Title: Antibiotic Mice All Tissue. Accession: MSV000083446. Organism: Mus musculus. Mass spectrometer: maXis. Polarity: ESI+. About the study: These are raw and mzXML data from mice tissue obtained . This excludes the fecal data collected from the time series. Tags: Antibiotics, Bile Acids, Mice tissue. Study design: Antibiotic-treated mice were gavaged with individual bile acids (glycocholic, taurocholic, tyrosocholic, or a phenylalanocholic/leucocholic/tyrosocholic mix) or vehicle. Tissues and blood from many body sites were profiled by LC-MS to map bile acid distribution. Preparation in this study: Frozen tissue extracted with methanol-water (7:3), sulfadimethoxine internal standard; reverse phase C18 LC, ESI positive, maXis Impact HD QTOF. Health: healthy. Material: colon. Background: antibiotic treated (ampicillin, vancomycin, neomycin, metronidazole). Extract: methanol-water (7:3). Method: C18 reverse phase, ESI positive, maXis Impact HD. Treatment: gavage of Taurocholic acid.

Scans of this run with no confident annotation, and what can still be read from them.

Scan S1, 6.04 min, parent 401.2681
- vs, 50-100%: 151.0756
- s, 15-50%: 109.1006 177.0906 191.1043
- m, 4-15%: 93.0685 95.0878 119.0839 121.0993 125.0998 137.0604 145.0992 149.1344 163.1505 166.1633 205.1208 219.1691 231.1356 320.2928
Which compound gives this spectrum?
Ion C25H37O4+, likely [M+H]+ of C25H36O4; structure open.
Chance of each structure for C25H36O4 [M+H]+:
  11'-carboxy-gamma-tocotrienol, CC(=CCCC1(C)CCc2cc(O)c(C)c(C)c2O1)CCC=C(C)CCC(=O)O 0.20
  CC(C)=CCCC(C)C1CCC2(C)CC3C(C)=CC(=O)C3=C(C(=O)O)C(O)CC12 0.10
  none of these 0.70

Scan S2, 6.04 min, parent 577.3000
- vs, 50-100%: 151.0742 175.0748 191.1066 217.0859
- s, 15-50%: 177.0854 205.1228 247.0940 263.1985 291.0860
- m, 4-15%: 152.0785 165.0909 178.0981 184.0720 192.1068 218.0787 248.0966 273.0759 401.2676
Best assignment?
Losses from the precursor: C6H8O6 to 401.2676. Assigned ions: 217.0859 C13H13O3+, 191.1066 C12H15O2+, 175.0748 C11H11O2+. Ion formula probably C31H45O10+.

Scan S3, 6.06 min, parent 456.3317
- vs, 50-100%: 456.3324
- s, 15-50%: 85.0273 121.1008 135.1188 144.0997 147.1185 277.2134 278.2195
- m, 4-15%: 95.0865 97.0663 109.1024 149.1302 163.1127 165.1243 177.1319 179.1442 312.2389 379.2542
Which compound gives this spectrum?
Ion formula probably C25H46NO6+. This scan alone may not settle the call.

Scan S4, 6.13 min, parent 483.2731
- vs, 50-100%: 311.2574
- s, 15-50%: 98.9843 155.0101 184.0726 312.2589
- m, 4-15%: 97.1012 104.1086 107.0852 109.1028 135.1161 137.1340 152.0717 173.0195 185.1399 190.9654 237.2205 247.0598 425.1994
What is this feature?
Low-mass fragments fit 135.1161 C10H15+, 107.0852 C8H11+. No confident formula. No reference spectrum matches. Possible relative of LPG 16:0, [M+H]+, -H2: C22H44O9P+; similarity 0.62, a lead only.

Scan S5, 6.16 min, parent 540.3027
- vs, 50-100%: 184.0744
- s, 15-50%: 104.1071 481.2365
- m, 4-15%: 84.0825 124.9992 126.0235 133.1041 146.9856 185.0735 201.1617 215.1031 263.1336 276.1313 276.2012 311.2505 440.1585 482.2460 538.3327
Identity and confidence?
Ion formula probably C26H48NNaO7P+. This scan alone may not settle the call.

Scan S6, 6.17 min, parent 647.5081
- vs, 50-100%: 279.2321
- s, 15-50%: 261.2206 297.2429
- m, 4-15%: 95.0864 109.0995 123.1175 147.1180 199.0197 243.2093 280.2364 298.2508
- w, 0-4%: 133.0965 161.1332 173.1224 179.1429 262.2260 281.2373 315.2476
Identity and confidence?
Ion formula probably C36H71O9+.

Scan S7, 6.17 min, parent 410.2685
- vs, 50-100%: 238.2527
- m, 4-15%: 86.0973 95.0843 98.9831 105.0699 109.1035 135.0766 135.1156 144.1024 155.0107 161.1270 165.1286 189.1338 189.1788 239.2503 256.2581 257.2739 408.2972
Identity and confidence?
A weak lead: LPE O-14:1, C19H40NO6P, [M+H]+. This scan alone may not settle the call.

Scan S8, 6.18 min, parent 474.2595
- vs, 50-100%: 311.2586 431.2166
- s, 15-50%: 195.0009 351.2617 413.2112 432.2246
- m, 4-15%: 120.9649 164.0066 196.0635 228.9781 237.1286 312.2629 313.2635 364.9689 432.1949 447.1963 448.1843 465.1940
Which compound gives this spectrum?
Likely the lipid LPE 16:1 (C21H42NO7P, [M+Na]+). This scan alone may not settle the call.
